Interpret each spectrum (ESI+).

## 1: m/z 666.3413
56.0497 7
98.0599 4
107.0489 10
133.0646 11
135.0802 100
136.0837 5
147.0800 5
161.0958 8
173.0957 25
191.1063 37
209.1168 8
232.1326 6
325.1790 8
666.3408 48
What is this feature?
Tentative composition C41H48NO7+. RT = 7.6 min.
Fragment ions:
- 56.0497 = C3H6N+
- 107.0489 = C7H7O+
- 133.0646 = C9H9O+
- 135.0802 = C9H11O+
- 147.0800 = C10H11O+
- 161.0958 = C11H13O+
- 173.0957 = C12H13O+
- 191.1063 = C12H15O2+
- 209.1168 = C12H17O3+
- 232.1326 = C14H18NO2+
- 325.1790 = C21H25O3+
- 666.3408 = C41H48NO7+ precursor

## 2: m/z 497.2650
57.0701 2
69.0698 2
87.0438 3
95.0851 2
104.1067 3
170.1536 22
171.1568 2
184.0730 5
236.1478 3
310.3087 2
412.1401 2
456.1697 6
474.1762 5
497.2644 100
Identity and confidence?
Tentative composition C28H42KO5+. This ion alone may not settle the call. RT = 7.6 min

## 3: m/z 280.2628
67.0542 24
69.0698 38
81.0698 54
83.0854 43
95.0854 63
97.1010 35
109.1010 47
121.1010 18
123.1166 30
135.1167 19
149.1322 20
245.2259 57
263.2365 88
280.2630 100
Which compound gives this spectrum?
Tentatively the lipid FA 18:2 amide (C18H33NO, [M+H]+). RT = 7.6 min.
Fragment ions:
- 67.0542 = C5H7+
- 69.0698 = C5H9+
- 81.0698 = C6H9+
- 83.0854 = C6H11+
- 95.0854 = C7H11+
- 97.1010 = C7H13+
- 109.1010 = C8H13+
- 121.1010 = C9H13+
- 123.1166 = C9H15+
- 135.1167 = C10H15+
- 149.1322 = C11H17+
- 245.2259 = C18H29+
- 263.2365 = C18H31O+
- 280.2630 = C18H34NO+ precursor

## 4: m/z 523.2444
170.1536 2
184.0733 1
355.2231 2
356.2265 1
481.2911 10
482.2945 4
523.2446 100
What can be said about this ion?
Composition C29H40KO6+; not identified further. This ion alone may not settle the call. RT = 7.6 min

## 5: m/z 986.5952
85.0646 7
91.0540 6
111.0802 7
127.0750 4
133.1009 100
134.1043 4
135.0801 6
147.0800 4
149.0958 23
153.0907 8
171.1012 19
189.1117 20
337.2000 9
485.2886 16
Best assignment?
[2M+NH4]+ of C29H40O6, probably CCCc1ccc(C2OC(C(O)CO)C3OC(c4ccc(CCC)cc4)OC(CCC)C3O2)cc1. This ion alone may not settle the call. RT = 7.6 min.
Fragment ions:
- 85.0646 = C5H9O+
- 91.0540 = C7H7+ benzyl/tropylium
- 111.0802 = C7H11O+
- 127.0750 = C7H11O2+
- 133.1009 = C10H13+
- 135.0801 = C9H11O+
- 149.0958 = C10H13O+
- 153.0907 = C9H13O2+
- 171.1012 = C9H15O3+
- 189.1117 = C9H17O4+
- 337.2000 = C19H29O5+
- 485.2886 = C29H41O6+

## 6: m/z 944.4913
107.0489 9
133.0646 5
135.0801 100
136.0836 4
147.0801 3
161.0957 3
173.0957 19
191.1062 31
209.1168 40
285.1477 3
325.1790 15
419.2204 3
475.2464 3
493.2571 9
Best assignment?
Ion C57H70NO11+, likely [M+NH4]+ of C57H66O11; structure open. RT = 7.6 min.
Fragment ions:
- 107.0489 = C7H7O+
- 133.0646 = C9H9O+
- 135.0801 = C9H11O+
- 173.0957 = C12H13O+
- 191.1062 = C12H15O2+
- 209.1168 = C12H17O3+
- 325.1790 = C21H25O3+
- 493.2571 = C30H37O6+
Candidates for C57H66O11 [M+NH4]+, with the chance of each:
- CC(C)(c1ccc(OCC(O)CO)cc1)c1ccc(OCC(O)COc2ccc(C(C)(C)c3ccc(OCC(O)COc4ccc(C(C)(C)c5ccc(OCC6CO6)cc5)cc4)cc3)cc2)cc1 (in silico) (16%)
- not listed (84%)

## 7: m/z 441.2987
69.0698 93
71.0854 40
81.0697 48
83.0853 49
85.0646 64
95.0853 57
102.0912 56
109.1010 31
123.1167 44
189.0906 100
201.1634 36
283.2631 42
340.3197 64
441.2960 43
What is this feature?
Composition C28H41O4+; not identified further. A better scan would help confirm this. RT = 7.7 min.
Fragment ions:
- 69.0698 = C5H9+
- 71.0854 = C5H11+
- 81.0697 = C6H9+
- 83.0853 = C6H11+
- 85.0646 = C5H9O+
- 95.0853 = C7H11+
- 109.1010 = C8H13+
- 123.1167 = C9H15+
- 189.0906 = C12H13O2+
- 201.1634 = C15H21+
- 283.2631 = C18H35O2+
- 441.2960 = C28H41O4+ precursor

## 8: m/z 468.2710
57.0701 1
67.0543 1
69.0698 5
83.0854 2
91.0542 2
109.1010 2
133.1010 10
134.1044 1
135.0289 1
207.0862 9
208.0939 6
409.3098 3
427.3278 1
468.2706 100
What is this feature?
Ion C26H39NNaO5+, likely [M+Na]+ of C26H39NO5; structure open. RT = 7.7 min.
Fragment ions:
- 57.0701 = C4H9+
- 67.0543 = C5H7+
- 69.0698 = C5H9+
- 83.0854 = C6H11+
- 91.0542 = C7H7+
- 109.1010 = C8H13+
- 133.1010 = C10H13+
- 135.0289 = C4H7O5+
- 208.0939 = C9H15NNaO3+
- 468.2706 = C26H39NNaO5+ precursor

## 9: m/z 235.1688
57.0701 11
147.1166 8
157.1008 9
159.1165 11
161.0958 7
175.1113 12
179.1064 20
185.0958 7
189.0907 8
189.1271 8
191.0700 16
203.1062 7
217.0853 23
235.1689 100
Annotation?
Ion C15H23O2+, likely [M+H]+ of C15H22O2; structure open. RT = 7.7 min.
Fragment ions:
- 57.0701 = C4H9+
- 147.1166 = C11H15+
- 157.1008 = C12H13+
- 159.1165 = C12H15+
- 161.0958 = C11H13O+
- 175.1113 = C12H15O+
- 179.1064 = C11H15O2+
- 189.1271 = C13H17O+
- 235.1689 = C15H23O2+ precursor
Candidates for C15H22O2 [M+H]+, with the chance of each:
- 3,5-Ditert-butyl-4-hydroxybenzaldehyde, CC(C)(C)c1cc(C=O)cc(C(C)(C)C)c1O (37%)
- 3,5-Di-tert-butylsalicylaldehyde, CC(C)(C)c1cc(C=O)c(O)c(C(C)(C)C)c1 (19%)
- 3,5-Di-tert-butylbenzoic acid, CC(C)(C)c1cc(C(=O)O)cc(C(C)(C)C)c1 (4%)
- not listed (40%)

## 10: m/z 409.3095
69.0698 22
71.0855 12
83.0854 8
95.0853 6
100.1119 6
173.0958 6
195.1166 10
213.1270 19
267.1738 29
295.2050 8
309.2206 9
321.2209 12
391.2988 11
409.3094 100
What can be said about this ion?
Composition C28H41O2+; not identified further. A better scan would help confirm this. RT = 7.7 min.
Fragment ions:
- 69.0698 = C5H9+
- 71.0855 = C5H11+
- 83.0854 = C6H11+
- 95.0853 = C7H11+
- 173.0958 = C12H13O+
- 195.1166 = C15H15+
- 213.1270 = C15H17O+
- 267.1738 = C19H23O+
- 295.2050 = C21H27O+
- 309.2206 = C22H29O+
- 321.2209 = C23H29O+
- 391.2988 = C28H39O+
- 409.3094 = C28H41O2+ precursor

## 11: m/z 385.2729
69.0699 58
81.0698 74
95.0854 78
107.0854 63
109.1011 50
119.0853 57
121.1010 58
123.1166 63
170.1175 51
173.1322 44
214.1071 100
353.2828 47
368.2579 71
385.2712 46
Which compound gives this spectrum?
Composition C25H37O3+; not identified further. RT = 7.8 min.
Fragment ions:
- 69.0699 = C5H9+
- 81.0698 = C6H9+
- 95.0854 = C7H11+
- 107.0854 = C8H11+
- 109.1011 = C8H13+
- 119.0853 = C9H11+
- 121.1010 = C9H13+
- 123.1166 = C9H15+
- 173.1322 = C13H17+
- 385.2712 = C25H37O3+ precursor

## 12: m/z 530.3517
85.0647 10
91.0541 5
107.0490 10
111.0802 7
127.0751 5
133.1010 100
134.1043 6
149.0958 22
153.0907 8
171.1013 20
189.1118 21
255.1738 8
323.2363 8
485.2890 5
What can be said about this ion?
Fragments with one fitting formula: 171.1013 C9H15O3+, 149.0958 C10H13O+, 133.1010 C10H13+, 111.0802 C7H11O+, 107.0490 C7H7O+, 91.0541 C7H7+, 85.0647 C5H9O+. RT = 7.8 min

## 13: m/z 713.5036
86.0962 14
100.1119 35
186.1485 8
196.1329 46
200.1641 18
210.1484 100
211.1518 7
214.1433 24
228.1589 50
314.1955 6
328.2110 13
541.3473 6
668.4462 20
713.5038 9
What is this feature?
Precursor loses C2H7N to 668.4462. Candidate ion formulas, none certain: C37H69N4O9+, score 0.68. If C37H69N4O9+: main product ions: 668.4462 C35H62N3O9+, 541.3473 C28H49N2O8+, 328.2110 C17H30NO5+, 314.1955 C16H28NO5+, 228.1589 C12H22NO3+, 214.1433 C11H20NO3+, 210.1484 C12H20NO2+, 200.1641 C11H22NO2+, 196.1329 C11H18NO2+, 186.1485 C10H20NO2+, 100.1119 C6H14N+, 86.0962 C5H12N+. RT = 7.8 min

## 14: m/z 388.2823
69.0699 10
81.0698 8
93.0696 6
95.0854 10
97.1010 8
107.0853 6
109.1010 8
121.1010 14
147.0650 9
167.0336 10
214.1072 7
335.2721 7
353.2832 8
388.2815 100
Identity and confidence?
Fragments with one fitting formula: 147.0650 C6H11O4+, 121.1010 C9H13+, 109.1010 C8H13+, 107.0853 C8H11+, 97.1010 C7H13+, 95.0854 C7H11+, 93.0696 C7H9+, 81.0698 C6H9+, 69.0699 C5H9+. RT = 7.8 min

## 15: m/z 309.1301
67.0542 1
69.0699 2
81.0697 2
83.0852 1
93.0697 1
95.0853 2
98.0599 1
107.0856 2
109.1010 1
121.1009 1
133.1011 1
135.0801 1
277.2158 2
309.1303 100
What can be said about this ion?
Tentative composition C14H22NaO6+. RT = 7.8 min.
Fragment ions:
- 67.0542 = C5H7+
- 69.0699 = C5H9+
- 81.0697 = C6H9+
- 83.0852 = C6H11+
- 93.0697 = C7H9+
- 95.0853 = C7H11+
- 107.0856 = C8H11+
- 109.1010 = C8H13+
- 121.1009 = C9H13+
- 133.1011 = C10H13+
- 135.0801 = C9H11O+
- 309.1303 = C14H22NaO6+ precursor

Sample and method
Organism or sample type: Alternaria
Mass spectrometer: Q Exactive
Study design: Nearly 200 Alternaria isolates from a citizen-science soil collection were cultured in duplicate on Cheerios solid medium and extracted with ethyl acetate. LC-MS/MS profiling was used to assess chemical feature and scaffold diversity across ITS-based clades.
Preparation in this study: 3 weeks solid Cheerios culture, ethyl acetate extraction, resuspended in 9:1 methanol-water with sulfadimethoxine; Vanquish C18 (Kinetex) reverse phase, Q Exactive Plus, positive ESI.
Run details: extract: ethyl acetate; method: C18 reverse phase, positive ESI, Q Exactive; time: 3 weeks; material: fungal culture extract
Study: Chemical and Genetic Fungal Diversity
Tags: LCMS, ALTERNARIA
